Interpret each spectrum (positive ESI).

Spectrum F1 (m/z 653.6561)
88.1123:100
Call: Tentatively the lipid Cer 41:1;O2 (C41H81NO3, [M+NH4]+). Estimated probability 0.50.
Annotated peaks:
88.1123 C5H14N+

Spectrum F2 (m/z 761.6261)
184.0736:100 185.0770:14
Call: Probably PC O-35:1, C43H86NO7P, as [M+H]+. The selected precursor is its M+1 isotope peak. Estimated probability 0.86.

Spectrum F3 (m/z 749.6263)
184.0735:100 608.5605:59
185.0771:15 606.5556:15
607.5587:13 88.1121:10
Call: Probably PE O-37:0, C42H86NO7P, as [M+H]+. The selected precursor is its M+1 isotope peak. Estimated probability 0.79.

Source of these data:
Organism or sample type: Homo sapiens
Instrument: Thermo Q Exactive Orbitrap
Sample: extract: butanol-methanol (1:1); method: positive polarity, reversed-phase C18; material: LNCaP AI cells; strain: LNCaP AI; chromatography: Reversed phase; Acquity CSH C18 (100 x 2.1mm, 1.7um)
Data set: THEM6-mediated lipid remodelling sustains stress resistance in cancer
